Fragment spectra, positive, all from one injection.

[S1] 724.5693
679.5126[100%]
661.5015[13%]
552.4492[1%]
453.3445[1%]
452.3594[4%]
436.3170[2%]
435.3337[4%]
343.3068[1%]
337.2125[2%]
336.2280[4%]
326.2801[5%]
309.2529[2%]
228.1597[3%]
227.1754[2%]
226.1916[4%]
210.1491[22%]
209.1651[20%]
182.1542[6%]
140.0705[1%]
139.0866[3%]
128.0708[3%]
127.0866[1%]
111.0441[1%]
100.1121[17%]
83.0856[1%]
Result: Losses from the precursor: C2H7N to 679.5126. Small ions: 100.1121 C6H14N+. Retention 324 s.

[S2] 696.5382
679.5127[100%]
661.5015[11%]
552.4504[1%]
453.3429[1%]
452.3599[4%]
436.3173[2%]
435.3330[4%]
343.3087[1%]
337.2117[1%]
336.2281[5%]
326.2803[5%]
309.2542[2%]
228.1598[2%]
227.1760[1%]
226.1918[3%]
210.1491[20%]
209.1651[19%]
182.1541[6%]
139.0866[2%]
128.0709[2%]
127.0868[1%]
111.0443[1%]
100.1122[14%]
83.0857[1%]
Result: Tentatively O=C1CCCCC(=O)NCCCCCCNC(=O)CCCCC(=O)NCCCCCCNC(=O)CCCCC(=O)NCCCCCCN1 (C36H66N6O6, [M+NH4]+). Confidence 0.57. Retention 324 s.
Ranked candidates for C36H66N6O6 [M+NH4]+: O=C1CCCCC(=O)NCCCCCCNC(=O)CCCCC(=O)NCCCCCCNC(=O)CCCCC(=O)NCCCCCCN1: 0.57 | not listed: 0.43
Peak assignments: 100.1122 C6H14N+ | 182.1541 C11H20NO+ | 209.1651 C12H21N2O+ | 210.1491 C12H20NO2+ | 326.2803 C18H36N3O2+ | 336.2281 C18H30N3O3+ | 435.3330 C24H43N4O3+ | 661.5015 C36H65N6O5+ | 679.5127 C36H67N6O6+

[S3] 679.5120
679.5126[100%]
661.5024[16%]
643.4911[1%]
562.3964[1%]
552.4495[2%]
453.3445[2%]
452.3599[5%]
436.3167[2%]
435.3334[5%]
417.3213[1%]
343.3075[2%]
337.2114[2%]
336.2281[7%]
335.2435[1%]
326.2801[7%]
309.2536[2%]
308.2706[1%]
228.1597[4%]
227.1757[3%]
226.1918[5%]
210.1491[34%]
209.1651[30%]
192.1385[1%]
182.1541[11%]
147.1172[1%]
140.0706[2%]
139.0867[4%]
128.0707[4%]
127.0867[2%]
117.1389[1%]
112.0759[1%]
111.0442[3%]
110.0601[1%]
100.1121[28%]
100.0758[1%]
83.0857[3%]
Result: Tentatively O=C1CCCCC(=O)NCCCCCCNC(=O)CCCCC(=O)NCCCCCCNC(=O)CCCCC(=O)NCCCCCCN1 or a related isomer (C36H66N6O6, [M+H]+). Confidence 0.51. Retention 324 s.
Ranked candidates for C36H66N6O6 [M+H]+: O=C1CCCCC(=O)NCCCCCCNC(=O)CCCCC(=O)NCCCCCCNC(=O)CCCCC(=O)NCCCCCCN1: 0.35 | not listed: 0.65
Peak assignments: 83.0857 C6H11+ | 100.1121 C6H14N+ | 111.0442 C6H7O2+ | 127.0867 C6H11N2O+ | 128.0707 C6H10NO2+ | 139.0867 C7H11N2O+ | 140.0706 C7H10NO2+ | 182.1541 C11H20NO+ | 209.1651 C12H21N2O+ | 210.1491 C12H20NO2+ | 226.1918 C12H24N3O+ | 227.1757 C12H23N2O2+ | 228.1597 C12H22NO3+ | 309.2536 C18H33N2O2+ | 326.2801 C18H36N3O2+ | 336.2281 C18H30N3O3+ | 343.3075 C18H39N4O2+ | 435.3334 C24H43N4O3+ | 436.3167 C24H42N3O4+ | 452.3599 C24H46N5O3+ | 453.3445 C24H45N4O4+ | 552.4495 C30H58N5O4+ | 562.3964 C30H52N5O5+ | 661.5024 C36H65N6O5+ | 679.5126 C36H67N6O6+ (precursor)

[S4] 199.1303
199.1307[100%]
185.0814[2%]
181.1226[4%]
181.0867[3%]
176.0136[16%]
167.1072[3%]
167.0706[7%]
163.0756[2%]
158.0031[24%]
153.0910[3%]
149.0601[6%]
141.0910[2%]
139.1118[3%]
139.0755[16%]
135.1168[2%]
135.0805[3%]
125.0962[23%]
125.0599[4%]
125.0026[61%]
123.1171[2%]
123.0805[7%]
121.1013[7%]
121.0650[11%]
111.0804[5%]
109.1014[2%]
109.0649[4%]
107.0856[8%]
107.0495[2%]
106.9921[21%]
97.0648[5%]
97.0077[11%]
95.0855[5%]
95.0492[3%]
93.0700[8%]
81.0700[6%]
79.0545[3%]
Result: Small ions: 125.0962 C8H13O+, 125.0599 C7H9O2+, 123.0805 C8H11O+. Retention 326 s.

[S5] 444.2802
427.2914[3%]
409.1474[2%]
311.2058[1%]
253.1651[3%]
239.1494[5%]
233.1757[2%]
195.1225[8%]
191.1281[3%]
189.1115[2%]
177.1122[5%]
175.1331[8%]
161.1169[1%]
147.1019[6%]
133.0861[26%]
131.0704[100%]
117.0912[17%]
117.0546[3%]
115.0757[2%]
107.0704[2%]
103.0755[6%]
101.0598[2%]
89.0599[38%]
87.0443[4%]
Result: C19H42NO10+; most likely C19H38O10 as [M+NH4]+. No structure assigned. A better scan would help confirm this. Confidence 0.85. Retention 326 s.
Ranked candidates for C19H38O10 [M+NH4]+: CCOC(=O)CCOCCOCCOCCOCCOCCOCCOCCO: 0.29 | CCOCCOCCOCCOCCOCCOCCOCCOCC(=O)OC: 0.18 | not listed: 0.53
Peak assignments: 89.0599 C4H9O2+ | 103.0755 C5H11O2+ | 117.0912 C6H13O2+ | 131.0704 C6H11O3+ | 133.0861 C6H13O3+ | 147.1019 C7H15O3+ | 175.1331 C9H19O3+ | 177.1122 C8H17O4+ | 195.1225 C8H19O5+ | 239.1494 C10H23O6+

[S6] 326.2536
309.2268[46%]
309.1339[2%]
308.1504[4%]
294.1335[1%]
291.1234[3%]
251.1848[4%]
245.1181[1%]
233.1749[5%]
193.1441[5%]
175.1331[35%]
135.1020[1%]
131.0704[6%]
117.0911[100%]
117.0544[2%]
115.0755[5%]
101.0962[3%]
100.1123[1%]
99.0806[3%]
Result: Tentatively PPG (5), CC(O)COC(C)COC(C)COC(C)COC(C)CO or a related isomer (C15H32O6, [M+NH4]+). Likely class: Organooxygen compounds. Confidence 0.57. Retention 328 s.
Ranked candidates for C15H32O6 [M+NH4]+: PPG (5), CC(O)COC(C)COC(C)COC(C)COC(C)CO: 0.33 | OCCCOCCCOCCCOCCCOCCCO: 0.22 | CC(O)COCC(C)OCC(C)OCC(C)OCC(C)O (in silico): 0.06 | CC(O)COC(C)COCC(C)OCC(C)OCC(C)O: 0.04 | CC(O)COCC(C)OC(C)COCC(C)OC(C)CO: 0.03 | not listed: 0.32
Peak assignments: 115.0755 C6H11O2+ | 117.0911 C6H13O2+ | 131.0704 C6H11O3+ | 175.1331 C9H19O3+ | 193.1441 C9H21O4+ | 233.1749 C12H25O4+ | 309.2268 C15H33O6+

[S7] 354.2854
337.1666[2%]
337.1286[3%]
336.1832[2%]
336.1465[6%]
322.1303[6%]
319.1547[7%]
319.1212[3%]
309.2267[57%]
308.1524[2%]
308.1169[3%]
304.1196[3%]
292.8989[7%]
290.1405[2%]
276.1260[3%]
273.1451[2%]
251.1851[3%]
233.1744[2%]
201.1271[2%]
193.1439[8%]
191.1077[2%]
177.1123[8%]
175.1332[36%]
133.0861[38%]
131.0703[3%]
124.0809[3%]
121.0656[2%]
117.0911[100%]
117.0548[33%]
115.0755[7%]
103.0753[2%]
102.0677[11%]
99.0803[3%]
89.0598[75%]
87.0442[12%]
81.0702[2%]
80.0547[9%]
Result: Tentative composition C17H40NO6+. Confidence 0.59. Retention 328 s.
Peak assignments: 87.0442 C4H7O2+ | 89.0598 C4H9O2+ | 115.0755 C6H11O2+ | 117.0548 C5H9O3+ | 117.0911 C6H13O2+ | 133.0861 C6H13O3+ | 175.1332 C9H19O3+ | 177.1123 C8H17O4+ | 193.1439 C9H21O4+ | 309.2267 C15H33O6+

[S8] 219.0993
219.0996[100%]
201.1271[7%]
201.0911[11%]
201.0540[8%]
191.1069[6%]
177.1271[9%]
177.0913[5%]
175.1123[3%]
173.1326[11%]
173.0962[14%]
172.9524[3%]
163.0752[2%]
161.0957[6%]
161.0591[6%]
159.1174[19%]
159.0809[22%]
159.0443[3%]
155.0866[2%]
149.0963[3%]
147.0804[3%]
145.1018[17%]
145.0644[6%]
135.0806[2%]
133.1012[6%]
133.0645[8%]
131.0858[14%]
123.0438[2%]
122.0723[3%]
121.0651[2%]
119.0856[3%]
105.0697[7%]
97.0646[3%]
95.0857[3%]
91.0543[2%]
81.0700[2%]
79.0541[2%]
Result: C11H16NaO3+; most likely C11H16O3 as [M+Na]+. No structure assigned. Confidence 0.76. Retention 332 s.
Peak assignments: 79.0541 C6H7+ | 81.0700 C6H9+ | 91.0543 C7H7+ | 95.0857 C7H11+ | 97.0646 C6H9O+ | 105.0697 C8H9+ | 119.0856 C9H11+ | 121.0651 C8H9O+ | 122.0723 C8H10O+• | 123.0438 C7H7O2+ | 131.0858 C10H11+ | 133.0645 C9H9O+ | 133.1012 C10H13+ | 135.0806 C9H11O+ | 145.0644 C10H9O+ | 145.1018 C11H13+ | 147.0804 C10H11O+ | 149.0963 C10H13O+ | 159.0809 C11H11O+ | 161.0957 C11H13O+ | 163.0752 C10H11O2+ | 177.0913 C11H13O2+ | 219.0996 C11H16NaO3+ (precursor)

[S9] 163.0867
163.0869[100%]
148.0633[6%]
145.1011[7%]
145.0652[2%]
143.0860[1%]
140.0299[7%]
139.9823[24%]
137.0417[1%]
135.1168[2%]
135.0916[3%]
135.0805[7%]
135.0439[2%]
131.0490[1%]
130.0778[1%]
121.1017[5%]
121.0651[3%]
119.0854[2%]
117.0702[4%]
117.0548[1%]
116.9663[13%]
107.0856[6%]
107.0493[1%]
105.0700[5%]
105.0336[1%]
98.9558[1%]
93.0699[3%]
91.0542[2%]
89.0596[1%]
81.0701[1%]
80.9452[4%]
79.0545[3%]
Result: C9H11N2O+; most likely C9H10N2O as [M+H]+. No structure assigned. Retention 332 s.

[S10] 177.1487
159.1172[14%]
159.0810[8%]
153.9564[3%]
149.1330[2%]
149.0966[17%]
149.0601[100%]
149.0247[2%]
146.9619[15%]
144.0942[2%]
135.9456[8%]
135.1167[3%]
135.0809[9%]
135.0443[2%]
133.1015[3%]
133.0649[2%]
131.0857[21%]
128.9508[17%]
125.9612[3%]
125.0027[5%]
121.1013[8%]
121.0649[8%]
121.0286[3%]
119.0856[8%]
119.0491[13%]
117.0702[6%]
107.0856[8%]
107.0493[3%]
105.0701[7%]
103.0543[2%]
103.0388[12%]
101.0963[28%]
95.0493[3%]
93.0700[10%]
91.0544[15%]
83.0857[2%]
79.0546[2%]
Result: C9H21O3+; most likely C9H20O3 as [M+H]+. No structure assigned. Much of the strong signal is not assigned to this ion. Retention 334 s.

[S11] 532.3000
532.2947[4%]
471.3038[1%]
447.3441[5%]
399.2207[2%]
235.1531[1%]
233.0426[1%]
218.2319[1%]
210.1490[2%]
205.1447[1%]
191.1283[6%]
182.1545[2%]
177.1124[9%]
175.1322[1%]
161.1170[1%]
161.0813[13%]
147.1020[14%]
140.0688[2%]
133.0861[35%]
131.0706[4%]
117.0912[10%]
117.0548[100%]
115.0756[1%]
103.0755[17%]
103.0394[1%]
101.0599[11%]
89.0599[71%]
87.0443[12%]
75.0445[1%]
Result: Small ions: 161.0813 C7H13O4+, 147.1020 C7H15O3+, 133.0861 C6H13O3+, 117.0912 C6H13O2+, 117.0548 C5H9O3+, 103.0755 C5H11O2+, 101.0599 C5H9O2+, 89.0599 C4H9O2+, 87.0443 C4H7O2+. Possible markers: 133.0861 (polyethylene glycol unit), 89.0599 (polyethylene glycol unit). Retention 338 s.

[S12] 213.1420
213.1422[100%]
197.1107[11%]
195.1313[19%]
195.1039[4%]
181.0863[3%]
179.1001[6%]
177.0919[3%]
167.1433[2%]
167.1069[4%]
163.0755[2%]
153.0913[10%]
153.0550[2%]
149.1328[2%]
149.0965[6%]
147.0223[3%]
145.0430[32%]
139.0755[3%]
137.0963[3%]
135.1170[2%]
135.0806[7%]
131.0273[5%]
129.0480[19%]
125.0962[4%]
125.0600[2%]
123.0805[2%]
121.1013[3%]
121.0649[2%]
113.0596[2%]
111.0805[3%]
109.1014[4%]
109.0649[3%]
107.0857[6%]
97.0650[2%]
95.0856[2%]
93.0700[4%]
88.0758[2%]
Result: Losses from the precursor: H2O to 195.1313. Small ions: 149.1328 C11H17+, 135.1170 C10H15+, 121.1013 C9H13+, 109.1014 C8H13+, 107.0857 C8H11+, 95.0856 C7H11+, 93.0700 C7H9+. Retention 338 s.

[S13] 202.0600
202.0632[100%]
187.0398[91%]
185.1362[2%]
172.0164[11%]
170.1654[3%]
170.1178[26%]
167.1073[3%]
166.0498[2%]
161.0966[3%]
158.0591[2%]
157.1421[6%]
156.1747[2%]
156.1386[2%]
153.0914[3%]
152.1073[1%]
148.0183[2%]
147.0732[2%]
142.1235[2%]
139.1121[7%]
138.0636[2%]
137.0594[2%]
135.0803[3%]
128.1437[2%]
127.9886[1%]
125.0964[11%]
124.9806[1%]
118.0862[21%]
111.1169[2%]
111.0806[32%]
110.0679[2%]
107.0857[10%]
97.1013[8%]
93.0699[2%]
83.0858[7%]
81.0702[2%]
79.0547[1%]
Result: Unknown. Retention 340 s.

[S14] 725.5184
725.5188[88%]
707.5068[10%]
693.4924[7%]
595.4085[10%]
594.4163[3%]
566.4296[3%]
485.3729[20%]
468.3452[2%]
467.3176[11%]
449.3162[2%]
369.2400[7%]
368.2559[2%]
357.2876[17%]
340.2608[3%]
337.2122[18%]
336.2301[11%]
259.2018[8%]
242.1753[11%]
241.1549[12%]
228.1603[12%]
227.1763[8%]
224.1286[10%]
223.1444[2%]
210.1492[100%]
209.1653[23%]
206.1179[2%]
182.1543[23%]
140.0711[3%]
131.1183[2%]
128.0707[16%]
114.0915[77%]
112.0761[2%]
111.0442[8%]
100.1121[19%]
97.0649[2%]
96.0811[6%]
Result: Losses from the precursor: H2O to 707.5068. Small ions: 128.0707 C6H10NO2+, 114.0915 C6H12NO+, 111.0442 C6H7O2+, 100.1121 C6H14N+, 96.0811 C6H10N+. Retention 342 s.

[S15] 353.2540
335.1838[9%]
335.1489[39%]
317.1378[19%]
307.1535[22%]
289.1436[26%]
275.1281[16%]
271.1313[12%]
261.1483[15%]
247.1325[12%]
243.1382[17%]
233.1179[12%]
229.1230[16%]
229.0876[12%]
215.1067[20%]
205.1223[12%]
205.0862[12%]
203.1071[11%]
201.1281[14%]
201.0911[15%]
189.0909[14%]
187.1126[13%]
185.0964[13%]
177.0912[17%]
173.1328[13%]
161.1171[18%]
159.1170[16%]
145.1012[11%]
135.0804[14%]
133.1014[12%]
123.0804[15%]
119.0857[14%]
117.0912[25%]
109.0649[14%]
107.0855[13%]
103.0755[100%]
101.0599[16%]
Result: C17H37O7+; most likely C17H36O7 as [M+H]+. No structure assigned. Retention 343 s.

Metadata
Source: Pseudo-nitzschia multiseries
Mass spectrometer: Q-Exactive
Study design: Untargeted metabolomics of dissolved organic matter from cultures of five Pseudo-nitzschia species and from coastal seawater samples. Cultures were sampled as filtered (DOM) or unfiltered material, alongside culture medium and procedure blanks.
Material: culture dissolved organic matter
Extract: filtered (DOM)
Study: Pseudonitzschia Metabolomes
Repository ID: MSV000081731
